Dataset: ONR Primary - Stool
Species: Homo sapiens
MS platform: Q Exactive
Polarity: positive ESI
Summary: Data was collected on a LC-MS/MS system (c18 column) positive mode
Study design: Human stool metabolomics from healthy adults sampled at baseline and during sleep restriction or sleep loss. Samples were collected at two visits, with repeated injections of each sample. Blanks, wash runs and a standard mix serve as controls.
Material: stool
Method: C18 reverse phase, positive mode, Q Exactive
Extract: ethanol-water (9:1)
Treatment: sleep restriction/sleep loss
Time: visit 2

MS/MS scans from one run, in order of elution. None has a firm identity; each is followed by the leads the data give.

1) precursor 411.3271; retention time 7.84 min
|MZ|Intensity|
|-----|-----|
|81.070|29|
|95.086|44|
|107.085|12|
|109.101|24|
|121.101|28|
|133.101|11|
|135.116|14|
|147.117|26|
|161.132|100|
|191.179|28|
Best ion formula, uncertain: C28H43O2+.

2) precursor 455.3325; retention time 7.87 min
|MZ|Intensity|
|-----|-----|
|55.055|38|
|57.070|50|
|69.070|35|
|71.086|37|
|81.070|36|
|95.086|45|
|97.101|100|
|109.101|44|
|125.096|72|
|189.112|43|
By mass alone: 109.101 C8H13+, 97.101 C7H13+, 95.086 C7H11+, 81.070 C6H9+, 71.086 C5H11+, 69.070 C5H9+, 57.070 C4H9+, 55.055 C4H7+. Formula: undetermined. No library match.

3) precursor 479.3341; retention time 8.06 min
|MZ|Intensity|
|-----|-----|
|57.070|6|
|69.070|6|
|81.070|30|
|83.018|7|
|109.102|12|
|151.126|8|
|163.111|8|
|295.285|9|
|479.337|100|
By mass alone: 163.111 C11H15O+, 109.102 C8H13+, 81.070 C6H9+, 69.070 C5H9+, 57.070 C4H9+. Formula: undetermined. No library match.
